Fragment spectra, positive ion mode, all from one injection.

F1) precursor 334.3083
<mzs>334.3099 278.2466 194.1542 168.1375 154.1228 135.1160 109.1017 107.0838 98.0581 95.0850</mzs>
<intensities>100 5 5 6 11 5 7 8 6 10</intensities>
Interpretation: Best ion formula, uncertain: C22H40NO+. Elutes at 12.2 min.
Peaks: 334.3099: C22H40NO+ precursor; 278.2466: C18H32NO+ (loss of C4H8); 194.1542: C12H20NO+; 168.1375: C10H18NO+; 154.1228: C9H16NO+; 135.1160: C10H15+; 109.1017: C8H13+; 95.0850: C7H11+

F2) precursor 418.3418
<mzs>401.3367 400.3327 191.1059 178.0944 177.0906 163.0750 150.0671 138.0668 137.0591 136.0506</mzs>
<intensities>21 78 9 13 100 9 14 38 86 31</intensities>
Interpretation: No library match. Ranked ion formulas (unconfirmed): C25H44N3O2+ (80% of fragment height). Top candidate: [M+H]+ of C25H43N3O2. If C25H44N3O2+: fragments: 400.3327 C25H42N3O+, 191.1059 C12H15O2+, 177.0906 C11H13O2+, 163.0750 C10H11O2+, 137.0591 C8H9O2+, 136.0506 C6H6N3O+. Precursor loses H2O to 400.3327. Elutes at 11.9 min.

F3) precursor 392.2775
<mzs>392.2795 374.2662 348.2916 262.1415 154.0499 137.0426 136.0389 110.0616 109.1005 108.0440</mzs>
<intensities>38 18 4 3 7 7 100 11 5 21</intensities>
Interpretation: [M+H]+ of C23H37NO4; probably 5-(hexadecanoylamino)-2-hydroxybenzoic acid, CCCCCCCCCCCCCCCC(=O)Nc1ccc(O)c(C(=O)O)c1 or a near isomer. Class: Benzene and substituted derivatives. Elutes at 11.3 min.
Candidates for C23H37NO4 [M+H]+, with the chance of each: 5-(hexadecanoylamino)-2-hydroxybenzoic acid, CCCCCCCCCCCCCCCC(=O)Nc1ccc(O)c(C(=O)O)c1 (0.74); none of these (0.26)
Peaks: 392.2795: C23H38NO4+ precursor; 154.0499: C7H8NO3+; 136.0389: C7H6NO2+; 109.1005: C8H13+; 108.0440: C6H6NO+

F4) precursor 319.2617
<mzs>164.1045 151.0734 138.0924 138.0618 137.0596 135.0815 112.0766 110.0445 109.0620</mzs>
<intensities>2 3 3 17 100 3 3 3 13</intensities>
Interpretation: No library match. Ranked ion formulas (unconfirmed): C21H35O2+ (36% of fragment height). Low-mass fragments fit 137.0596 C8H9O2+. Elutes at 11.9 min.

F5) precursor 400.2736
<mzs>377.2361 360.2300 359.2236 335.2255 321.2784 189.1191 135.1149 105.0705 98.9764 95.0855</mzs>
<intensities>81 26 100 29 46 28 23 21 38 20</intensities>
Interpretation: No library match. Formula: undetermined. Low-mass fragments fit 95.0855 C7H11+. Elutes at 11.2 min.

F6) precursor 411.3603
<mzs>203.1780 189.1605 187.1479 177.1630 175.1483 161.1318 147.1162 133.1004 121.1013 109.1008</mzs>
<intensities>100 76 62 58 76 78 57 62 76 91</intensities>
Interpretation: Likely formula C29H46O ([M+H]+, ion C29H47O+). Class: Prenol lipids. Elutes at 11.3 min.
Candidates for C29H46O [M+H]+, with the chance of each: CC1(C)CCC2CCC3(C)C(=CCC4C5(C)CCC(=O)C(C)(C)C5CCC43C)C2C1 (0.26); CC1CCC2(C)CCC3(C)C(=CCC4C5(C)CCC(=O)C(C)C5CCC43C)C2C1C (0.03); none of these (0.71)
Peaks: 203.1780: C15H23+; 187.1479: C14H19+; 177.1630: C13H21+; 175.1483: C13H19+; 161.1318: C12H17+; 147.1162: C11H15+; 133.1004: C10H13+; 121.1013: C9H13+; 109.1008: C8H13+

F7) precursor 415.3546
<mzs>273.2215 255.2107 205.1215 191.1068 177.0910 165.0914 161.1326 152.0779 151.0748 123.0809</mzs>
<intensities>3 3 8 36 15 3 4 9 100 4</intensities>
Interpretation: Likely formula C28H46O2 ([M+H]+, ion C28H47O2+). Class: Prenol lipids. Elutes at 12.5 min.
Candidates for C28H46O2 [M+H]+, with the chance of each: CC(C)=CCCC(C)CCCC(C)CCCC1(C)CCc2cc(O)c(C)c(C)c2O1 (0.25); CC(C)=CCCC(C)CCCC(C)CCCC1(C)CCc2c(C)c(O)cc(C)c2O1 (0.13); none of these (0.62)
Peaks: 205.1215: C13H17O2+; 191.1068: C12H15O2+; 177.0910: C11H13O2+; 161.1326: C12H17+; 151.0748: C9H11O2+; 123.0809: C8H11O+

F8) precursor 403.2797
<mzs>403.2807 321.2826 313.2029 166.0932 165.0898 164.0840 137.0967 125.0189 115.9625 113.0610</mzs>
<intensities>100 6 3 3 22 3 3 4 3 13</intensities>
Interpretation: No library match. Formula: undetermined. Elutes at 11.6 min.

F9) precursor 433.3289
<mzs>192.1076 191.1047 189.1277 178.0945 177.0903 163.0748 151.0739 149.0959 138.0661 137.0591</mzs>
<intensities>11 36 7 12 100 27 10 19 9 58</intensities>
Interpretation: Likely formula C27H44O4 ([M+H]+, ion C27H45O4+). This scan alone may not settle the call. Elutes at 11.4 min.
Candidates for C27H44O4 [M+H]+, with the chance of each: Cc1cc(O)cc2c1OC(C)(CCCC(C)CCCC(C)CCCC(C)C(=O)O)CC2 (0.35); none of these (0.65)
Peaks: 189.1277: C13H17O+; 177.0903: C11H13O2+; 163.0748: C10H11O2+; 149.0959: C10H13O+; 137.0591: C8H9O2+

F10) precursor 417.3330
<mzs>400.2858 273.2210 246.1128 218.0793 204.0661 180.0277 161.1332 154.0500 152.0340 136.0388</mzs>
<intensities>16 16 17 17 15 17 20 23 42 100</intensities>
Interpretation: Best ion formula, uncertain: C27H45O3+. This scan alone may not settle the call. Some main peaks are unassigned, so the spectrum may be mixed. Elutes at 11.8 min.

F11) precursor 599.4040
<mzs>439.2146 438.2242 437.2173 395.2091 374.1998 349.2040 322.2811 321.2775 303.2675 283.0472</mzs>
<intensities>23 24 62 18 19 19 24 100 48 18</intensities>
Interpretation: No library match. Formula: undetermined. Elutes at 11.1 min.

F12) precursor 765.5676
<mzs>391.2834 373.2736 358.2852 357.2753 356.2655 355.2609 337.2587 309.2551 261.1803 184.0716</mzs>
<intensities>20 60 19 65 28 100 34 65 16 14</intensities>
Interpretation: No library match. Formula: undetermined. Elutes at 12.6 min.

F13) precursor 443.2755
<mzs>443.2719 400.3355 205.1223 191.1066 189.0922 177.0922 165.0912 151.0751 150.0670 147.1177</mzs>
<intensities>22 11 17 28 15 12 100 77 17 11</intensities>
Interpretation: Best ion formula, uncertain: C25H40NaO5+. This scan alone may not settle the call. Elutes at 12.0 min.
Peaks: 443.2719: C25H40NaO5+ precursor; 205.1223: C13H17O2+; 191.1066: C12H15O2+; 165.0912: C10H13O2+; 151.0751: C9H11O2+; 150.0670: C9H10O2+•

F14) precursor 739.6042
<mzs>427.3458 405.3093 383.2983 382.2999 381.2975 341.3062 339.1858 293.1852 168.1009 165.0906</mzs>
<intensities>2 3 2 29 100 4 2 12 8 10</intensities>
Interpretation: Best ion formula, uncertain: C42H84NaO8+. This scan alone may not settle the call. Elutes at 12.1 min.
Peaks: 165.0906: C10H13O2+

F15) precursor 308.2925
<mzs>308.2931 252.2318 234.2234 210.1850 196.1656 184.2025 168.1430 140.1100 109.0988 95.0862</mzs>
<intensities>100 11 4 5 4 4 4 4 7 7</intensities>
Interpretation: Best ion formula, uncertain: C20H38NO+. Elutes at 11.9 min.

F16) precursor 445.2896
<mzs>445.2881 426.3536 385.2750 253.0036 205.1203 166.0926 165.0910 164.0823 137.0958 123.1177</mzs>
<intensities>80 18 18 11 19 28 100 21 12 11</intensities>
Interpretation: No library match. Formula: undetermined. Low-mass fragments fit 165.0910 C10H13O2+, 137.0958 C9H13O+. Elutes at 12.5 min.

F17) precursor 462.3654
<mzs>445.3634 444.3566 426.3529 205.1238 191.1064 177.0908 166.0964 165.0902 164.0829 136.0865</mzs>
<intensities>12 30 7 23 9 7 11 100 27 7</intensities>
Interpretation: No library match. Ranked ion formulas (unconfirmed): C27H48N3O3+ (56% of fragment height). Top candidate: [M+H]+ of C27H47N3O3. If C27H48N3O3+: main product ions: 444.3566 C27H46N3O2+, 191.1064 C12H15O2+, 177.0908 C11H13O2+, 165.0902 C10H13O2+, 136.0865 C7H10N3+. Precursor loses H2O to 444.3566. Elutes at 11.2 min.

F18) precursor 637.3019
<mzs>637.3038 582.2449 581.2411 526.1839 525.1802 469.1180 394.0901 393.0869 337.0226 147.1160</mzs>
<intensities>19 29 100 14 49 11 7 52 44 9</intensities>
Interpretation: Best ion formula, uncertain: C33H51O8P2+. Elutes at 11.9 min.
Candidates for C33H50O8P2 [M+H]+, with the chance of each: CC(C)(C)c1ccc(OP2(=O)OCC3(CO2)COP(=O)(Oc2ccc(C(C)(C)C)cc2C(C)(C)C)OC3)c(C(C)(C)C)c1 (0.47); none of these (0.53)
Peaks: 637.3038: C33H51O8P2+ precursor; 581.2411: C29H43O8P2+ (loss of C4H8); 525.1802: C25H35O8P2+; 469.1180: C21H27O8P2+; 393.0869: C15H23O8P2+; 337.0226: C11H15O8P2+; 147.1160: C11H15+

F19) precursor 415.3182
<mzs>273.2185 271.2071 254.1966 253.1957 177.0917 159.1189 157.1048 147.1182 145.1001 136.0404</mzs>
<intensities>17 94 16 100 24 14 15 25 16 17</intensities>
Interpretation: Composition C27H43O3+; not identified further. This scan alone may not settle the call. Elutes at 12.0 min.

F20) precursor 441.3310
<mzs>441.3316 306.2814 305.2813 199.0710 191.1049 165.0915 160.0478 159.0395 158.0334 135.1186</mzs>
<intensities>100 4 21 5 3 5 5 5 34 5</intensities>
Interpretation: Best ion formula, uncertain: C27H46NaO3+. This scan alone may not settle the call. Elutes at 11.9 min.
Peaks: 441.3316: C27H46NaO3+ precursor; 305.2813: C19H38NaO+; 165.0915: C10H13O2+; 158.0334: C8H7NaO2+•

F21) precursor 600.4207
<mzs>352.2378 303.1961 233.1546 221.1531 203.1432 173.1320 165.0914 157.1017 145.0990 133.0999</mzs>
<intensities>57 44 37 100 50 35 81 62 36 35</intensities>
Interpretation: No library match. Formula: undetermined. Low-mass fragments fit 173.1320 C13H17+. Elutes at 11.3 min.

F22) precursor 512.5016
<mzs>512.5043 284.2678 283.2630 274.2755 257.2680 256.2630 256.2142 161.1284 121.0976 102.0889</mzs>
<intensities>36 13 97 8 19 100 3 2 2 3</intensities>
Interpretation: Composition C32H66NO3+; not identified further. This scan alone may not settle the call. Elutes at 12.4 min.
Candidates for C32H65NO3 [M+H]+, with the chance of each: 2-[dodecyl(2-hydroxyethyl)amino]ethyl hexadecanoate, CCCCCCCCCCCCCCCC(=O)OCCN(CCO)CCCCCCCCCCCC (0.10); none of these (0.90)
Peaks: 512.5043: C32H66NO3+ precursor; 283.2630: C18H35O2+; 256.2630: C16H34NO+

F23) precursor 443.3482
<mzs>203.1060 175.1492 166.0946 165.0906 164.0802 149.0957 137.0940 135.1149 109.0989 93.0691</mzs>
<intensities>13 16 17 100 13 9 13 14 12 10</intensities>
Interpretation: Likely formula C29H46O3 ([M+H]+, ion C29H47O3+). This scan alone may not settle the call. Elutes at 12.4 min.
Peaks: 203.1060: C13H15O2+; 165.0906: C10H13O2+; 149.0957: C10H13O+; 93.0691: C7H9+

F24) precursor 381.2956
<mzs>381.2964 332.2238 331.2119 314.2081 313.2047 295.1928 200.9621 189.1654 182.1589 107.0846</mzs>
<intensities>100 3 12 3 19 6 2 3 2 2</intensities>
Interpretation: Composition C21H42NaO4+; not identified further. This ion alone may not settle the call. Elutes at 11.5 min.

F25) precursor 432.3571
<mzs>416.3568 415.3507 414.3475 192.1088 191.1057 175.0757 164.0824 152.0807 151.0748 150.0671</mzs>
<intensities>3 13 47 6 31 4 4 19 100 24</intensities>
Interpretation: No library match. Ranked ion formulas (unconfirmed): C26H46N3O2+ (66% of fragment height); C24H51NO3P+ (69% of fragment height). Precursor loses H2O to 414.3475. Elutes at 12.5 min.

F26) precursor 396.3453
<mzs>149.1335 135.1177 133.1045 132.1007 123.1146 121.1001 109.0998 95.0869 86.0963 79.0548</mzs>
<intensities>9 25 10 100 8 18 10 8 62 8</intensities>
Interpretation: Likely the lipid FA 18:1 amide of leucine (C24H45NO3, [M+H]+). This scan alone may not settle the call. Elutes at 11.8 min.
Peaks: 132.1007: C6H14NO2+; 121.1001: C9H13+; 86.0963: C5H12N+; 79.0548: C6H7+

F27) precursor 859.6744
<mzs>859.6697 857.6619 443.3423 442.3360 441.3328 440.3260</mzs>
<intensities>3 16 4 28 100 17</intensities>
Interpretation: Best ion formula, uncertain: C54H92NaO6+. Class: Steroids and steroid derivatives. Elutes at 11.9 min.
Peaks: 859.6697: C54H92NaO6+ precursor; 441.3328: C27H46NaO3+

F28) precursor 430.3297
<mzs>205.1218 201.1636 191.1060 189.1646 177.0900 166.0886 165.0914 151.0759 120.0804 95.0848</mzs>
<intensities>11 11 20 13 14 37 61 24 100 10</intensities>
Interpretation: Likely the lipid FA 18:1 amide of phenylalanine (C27H43NO3, [M+H]+). Elutes at 11.8 min.
Peaks: 205.1218: C13H17O2+; 201.1636: C15H21+; 191.1060: C12H15O2+; 177.0900: C11H13O2+; 165.0914: C10H13O2+; 151.0759: C9H11O2+; 120.0804: C8H10N+; 95.0848: C7H11+

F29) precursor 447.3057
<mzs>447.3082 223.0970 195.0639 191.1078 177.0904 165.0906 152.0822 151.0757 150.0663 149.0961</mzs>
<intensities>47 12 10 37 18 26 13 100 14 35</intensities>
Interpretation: Best ion formula, uncertain: C25H44NaO5+. This ion alone may not settle the call. Elutes at 11.9 min.
Peaks: 447.3082: C25H44NaO5+ precursor; 195.0639: C10H11O4+; 177.0904: C11H13O2+; 165.0906: C10H13O2+; 152.0822: C9H12O2+•; 151.0757: C9H11O2+; 150.0663: C9H10O2+•; 149.0961: C10H13O+

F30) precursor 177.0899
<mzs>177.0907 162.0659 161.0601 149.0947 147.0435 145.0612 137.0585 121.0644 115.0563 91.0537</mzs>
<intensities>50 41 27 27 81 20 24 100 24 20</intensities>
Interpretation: Best ion formula, uncertain: C11H13O2+. May be an in-source fragment. Elutes at 11.9 min.
Peaks: 177.0907: C11H13O2+ precursor; 161.0601: C10H9O2+ (loss of CH4); 147.0435: C9H7O2+ (loss of C2H6); 137.0585: C8H9O2+ (loss of C3H4); 121.0644: C8H9O+ (loss of C3H4O); 91.0537: C7H7+ (loss of C4H6O2)

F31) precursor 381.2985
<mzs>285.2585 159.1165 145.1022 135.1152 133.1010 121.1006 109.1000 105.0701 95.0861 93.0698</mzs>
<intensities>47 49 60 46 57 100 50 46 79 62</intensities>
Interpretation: Likely formula C23H40O4 ([M+H]+, ion C23H41O4+). Elutes at 11.2 min.
Peaks: 159.1165: C12H15+; 133.1010: C10H13+; 121.1006: C9H13+; 109.1000: C8H13+; 105.0701: C8H9+; 95.0861: C7H11+; 93.0698: C7H9+

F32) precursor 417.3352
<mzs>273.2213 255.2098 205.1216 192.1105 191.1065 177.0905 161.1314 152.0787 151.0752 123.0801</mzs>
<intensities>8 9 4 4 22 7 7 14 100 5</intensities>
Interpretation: Best ion formula, uncertain: C27H45O3+. This scan alone may not settle the call. Elutes at 12.6 min.
Candidates for C27H44O3 [M+H]+, with the chance of each: Tigogenin, CC1CCC2(OC1)OC1CC3C4CCC5CC(O)CCC5(C)C4CCC3(C)C1C2C (0.24); CC1CCC2(OC1)OC1CC3C4CCC5CCC(O)CC5(C)C4CCC3(C)C1C2C (0.13); CC1CCC2(OC1)OC1CC3C4CCC5CCCCC5(C)C4CC(O)C3(C)C1C2C (0.04); CC1=C(CCC(C)CO)OC2CC3C4CCC5CC(O)CCC5(C)C4CCC3(C)C12 (0.03); none of these (0.56)
Peaks: 273.2213: C19H29O+; 255.2098: C19H27+; 205.1216: C13H17O2+; 191.1065: C12H15O2+; 177.0905: C11H13O2+; 161.1314: C12H17+; 151.0752: C9H11O2+; 123.0801: C8H11O+

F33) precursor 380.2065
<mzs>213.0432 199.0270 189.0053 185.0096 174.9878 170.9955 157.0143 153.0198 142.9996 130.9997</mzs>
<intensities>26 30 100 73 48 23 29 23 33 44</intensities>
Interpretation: Likely metal adduct ion. Elutes at 12.0 min.

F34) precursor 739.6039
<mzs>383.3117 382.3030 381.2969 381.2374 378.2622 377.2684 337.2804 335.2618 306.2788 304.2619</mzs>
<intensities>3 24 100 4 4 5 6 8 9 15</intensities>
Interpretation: Best ion formula, uncertain: C42H84NaO8+. Elutes at 11.4 min.
Peaks: 381.2969: C21H42NaO4+; 377.2684: C23H37O4+

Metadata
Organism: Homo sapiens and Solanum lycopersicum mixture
MS platform: maXis
Material: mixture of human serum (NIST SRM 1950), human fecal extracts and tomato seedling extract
Extract: 70/30 methanol/water, SPE Oasis HLB
Serum percent: 0
Project: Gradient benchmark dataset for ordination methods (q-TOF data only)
